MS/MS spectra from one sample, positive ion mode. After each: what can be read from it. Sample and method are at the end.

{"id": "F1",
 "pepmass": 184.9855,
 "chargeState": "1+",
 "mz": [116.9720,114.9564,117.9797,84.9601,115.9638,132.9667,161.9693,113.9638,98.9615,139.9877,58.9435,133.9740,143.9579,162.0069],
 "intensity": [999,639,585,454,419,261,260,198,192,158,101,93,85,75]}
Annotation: Likely inorganic or metal-containing ion. Estimated probability 0.80. RT 380 s.

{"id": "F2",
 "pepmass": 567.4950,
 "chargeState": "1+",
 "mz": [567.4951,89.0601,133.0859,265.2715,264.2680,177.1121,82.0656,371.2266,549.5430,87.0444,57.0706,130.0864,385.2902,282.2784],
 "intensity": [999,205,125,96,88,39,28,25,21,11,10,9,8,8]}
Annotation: Low-mass fragments fit 89.0601 C4H9O2+, 87.0444 C4H7O2+, 82.0656 C5H8N+, 57.0706 C4H9+. Commonly read as 89.0601 (polyethylene glycol unit), though other structures fit. Formula: undetermined. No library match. RT 262 s.

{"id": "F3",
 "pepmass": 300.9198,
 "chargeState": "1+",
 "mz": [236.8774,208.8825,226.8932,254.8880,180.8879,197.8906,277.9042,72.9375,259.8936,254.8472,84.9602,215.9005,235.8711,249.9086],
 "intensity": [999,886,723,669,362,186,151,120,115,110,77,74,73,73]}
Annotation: Likely inorganic or metal-containing ion. Estimated probability 0.80. RT 391 s.

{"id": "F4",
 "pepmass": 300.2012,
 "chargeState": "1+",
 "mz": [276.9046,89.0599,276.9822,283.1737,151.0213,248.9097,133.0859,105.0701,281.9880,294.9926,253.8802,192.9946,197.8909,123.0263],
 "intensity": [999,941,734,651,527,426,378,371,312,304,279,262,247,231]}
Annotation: Tentative composition C12H30NO7+. Another ion of the same compound would help confirm this. RT 443 s.

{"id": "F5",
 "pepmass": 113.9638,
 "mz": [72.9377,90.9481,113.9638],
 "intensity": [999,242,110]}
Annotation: Likely iron adduct ion: FeC2H4NO+. Estimated probability 0.97. RT 450 s.

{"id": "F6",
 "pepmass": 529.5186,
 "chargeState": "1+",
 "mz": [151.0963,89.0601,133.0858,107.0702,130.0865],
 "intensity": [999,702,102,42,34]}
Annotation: Tentative composition C33H69O4+. Estimated probability 0.80. RT 307 s.
Fragment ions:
  107.0702 = C4H11O3+
  151.0963 = C6H15O4+

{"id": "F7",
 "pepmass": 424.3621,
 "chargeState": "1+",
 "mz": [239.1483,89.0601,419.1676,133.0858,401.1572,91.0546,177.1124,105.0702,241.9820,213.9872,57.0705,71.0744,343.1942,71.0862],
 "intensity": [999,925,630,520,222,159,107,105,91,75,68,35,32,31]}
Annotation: [M+NH4]+ of C22H46O6; probably Laureth-5, CCCCCCCCCCCCOCCOCCOCCOCCOCCO or a near isomer. Likely class: Organooxygen compounds. Estimated probability 0.74. RT 362 s.
Fragment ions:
  57.0705 = C4H9+
  91.0546 = C7H7+
  105.0702 = C8H9+
  239.1483 = C10H23O6+
Chance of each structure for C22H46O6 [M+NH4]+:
  Laureth-5, CCCCCCCCCCCCOCCOCCOCCOCCOCCO 22%
  CCCCCCCCCCC(C)OCCOCCOCCOCCOCCO 20%
  CCCCCCCCCC(CC)OCCOCCOCCOCCOCCO 10%
  something else 48%

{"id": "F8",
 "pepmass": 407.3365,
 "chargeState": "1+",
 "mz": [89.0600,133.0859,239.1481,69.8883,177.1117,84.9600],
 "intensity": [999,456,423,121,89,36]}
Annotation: [M+H]+ of C22H46O6; probably Laureth-5, CCCCCCCCCCCCOCCOCCOCCOCCOCCO or a near isomer. Estimated probability 0.74. RT 391 s.
Chance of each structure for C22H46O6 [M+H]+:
  Laureth-5, CCCCCCCCCCCCOCCOCCOCCOCCOCCO 35%
  CCCCCCCCC(C)CCOCCOCCOCCOCCOCCO 4%
  CCCCCCC(C)CCCCOCCOCCOCCOCCOCCO 3%
  something else 58%

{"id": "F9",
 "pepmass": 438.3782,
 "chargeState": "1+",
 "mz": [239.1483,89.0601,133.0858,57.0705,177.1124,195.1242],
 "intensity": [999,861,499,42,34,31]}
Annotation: Ion C23H52NO6+, likely [M+NH4]+ of C23H48O6; structure open. Estimated probability 0.89. RT 450 s.
Fragment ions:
  57.0705 = C4H9+
  239.1483 = C10H23O6+
Chance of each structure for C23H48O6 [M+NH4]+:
  2-[2-[2-[2-(2-tridecoxyethoxy)ethoxy]ethoxy]ethoxy]ethanol, CCCCCCCCCCCCCOCCOCCOCCOCCOCCO 20%
  CCCCCCCCCCCC(C)OCCOCCOCCOCCOCCO (in silico) 11%
  something else 69%

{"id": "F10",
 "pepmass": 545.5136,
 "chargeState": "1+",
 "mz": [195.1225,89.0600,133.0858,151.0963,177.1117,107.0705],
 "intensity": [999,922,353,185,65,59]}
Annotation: Tentatively 2-[2-[2-(2-pentacosoxyethoxy)ethoxy]ethoxy]ethanol, CCCCCCCCCCCCCCCCCCCCCCCCCOCCOCCOCCOCCO or a related isomer (C33H68O5, [M+H]+). Estimated probability 0.53. RT 280 s.
Fragment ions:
  107.0705 = C4H11O3+
  151.0963 = C6H15O4+
  195.1225 = C8H19O5+

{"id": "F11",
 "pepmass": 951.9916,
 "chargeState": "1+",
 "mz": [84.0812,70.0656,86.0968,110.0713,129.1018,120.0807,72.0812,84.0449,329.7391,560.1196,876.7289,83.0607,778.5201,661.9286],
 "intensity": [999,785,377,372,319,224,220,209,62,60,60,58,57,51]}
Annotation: Low-mass fragments fit 120.0807 C8H10N+, 110.0713 C5H8N3+, 86.0968 C5H12N+, 84.0812 C5H10N+, 84.0449 C4H6NO+, 83.0607 C4H7N2+, 72.0812 C4H10N+, 70.0656 C4H8N+. Commonly read as 120.0807 (phenylalanine immonium), 110.0713 (histidine immonium), 86.0968 (leucine or isoleucine immonium), though other structures fit. Formula: undetermined. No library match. RT 373 s.

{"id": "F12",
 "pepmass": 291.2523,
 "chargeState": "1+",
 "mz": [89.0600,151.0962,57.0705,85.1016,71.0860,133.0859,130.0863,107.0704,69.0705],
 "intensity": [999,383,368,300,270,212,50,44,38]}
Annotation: Tentatively 2-[2-(2-decoxyethoxy)ethoxy]ethanol, CCCCCCCCCCOCCOCCOCCO or a related isomer (C16H34O4, [M+H]+). Estimated probability 0.54. RT 246 s.
Fragment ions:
  57.0705 = C4H9+
  71.0860 = C5H11+
  85.1016 = C6H13+
  107.0704 = C4H11O3+
  151.0962 = C6H15O4+
Chance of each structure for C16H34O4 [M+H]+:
  2-[2-(2-decoxyethoxy)ethoxy]ethanol, CCCCCCCCCCOCCOCCOCCO 54%
  2-[2-(2-decan-2-yloxyethoxy)ethoxy]ethanol, CCCCCCCCC(C)OCCOCCOCCO 4%
  something else 42%

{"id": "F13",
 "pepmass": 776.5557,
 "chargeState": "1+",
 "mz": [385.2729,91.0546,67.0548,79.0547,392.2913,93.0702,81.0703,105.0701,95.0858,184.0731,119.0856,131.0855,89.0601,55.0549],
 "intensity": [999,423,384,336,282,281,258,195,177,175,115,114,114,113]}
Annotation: Tentative composition C45H79NO7P+. Estimated probability 0.85. RT 246 s.
Fragment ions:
  55.0549 = C4H7+
  67.0548 = C5H7+
  79.0547 = C6H7+
  81.0703 = C6H9+
  91.0546 = C7H7+
  93.0702 = C7H9+
  95.0858 = C7H11+
  105.0701 = C8H9+
  119.0856 = C9H11+
  131.0855 = C10H11+
  184.0731 = C5H15NO4P+
  392.2913 = C20H43NO4P+

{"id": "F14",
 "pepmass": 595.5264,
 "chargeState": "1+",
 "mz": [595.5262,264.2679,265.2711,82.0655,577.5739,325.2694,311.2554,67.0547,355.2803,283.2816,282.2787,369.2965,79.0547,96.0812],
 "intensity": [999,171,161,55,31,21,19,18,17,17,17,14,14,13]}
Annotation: Low-mass fragments fit 96.0812 C6H10N+, 82.0655 C5H8N+, 79.0547 C6H7+, 67.0547 C5H7+. Formula: undetermined. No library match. RT 320 s.

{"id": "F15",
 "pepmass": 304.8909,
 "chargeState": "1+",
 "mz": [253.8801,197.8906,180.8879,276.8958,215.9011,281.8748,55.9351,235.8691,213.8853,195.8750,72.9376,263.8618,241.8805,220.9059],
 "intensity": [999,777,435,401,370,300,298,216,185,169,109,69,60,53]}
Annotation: Likely inorganic or metal-containing ion. Estimated probability 0.80. RT 388 s.

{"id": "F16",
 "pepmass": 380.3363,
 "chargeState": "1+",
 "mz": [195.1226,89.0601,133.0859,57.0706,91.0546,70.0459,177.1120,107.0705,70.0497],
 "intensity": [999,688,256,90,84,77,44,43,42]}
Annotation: Tentatively 3,6,9,12-Tetraoxatetracosan-1-ol, CCCCCCCCCCCCOCCOCCOCCOCCO or a related isomer (C20H42O5, [M+NH4]+). Estimated probability 0.68. RT 358 s.
Fragment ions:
  57.0706 = C4H9+
  91.0546 = C7H7+
  107.0705 = C4H11O3+
  195.1226 = C8H19O5+
Chance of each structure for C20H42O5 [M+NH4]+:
  3,6,9,12-Tetraoxatetracosan-1-ol, CCCCCCCCCCCCOCCOCCOCCOCCO 68%
  2-[2-[2-(2-dodecan-2-yloxyethoxy)ethoxy]ethoxy]ethanol, CCCCCCCCCCC(C)OCCOCCOCCOCCO 9%
  2-[2-[2-(2-dodecan-3-yloxyethoxy)ethoxy]ethoxy]ethanol, CCCCCCCCCC(CC)OCCOCCOCCOCCO 6%
  something else 17%

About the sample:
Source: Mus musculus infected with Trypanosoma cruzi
Instrument: q-exactive plus
Sample: health: chronic Chagas disease; treatment: Trypanosoma cruzi infection; material: left ventricle, inner wall
Study: chronic-stage Chagas disease - inner vs outer left ventricle (mouse)
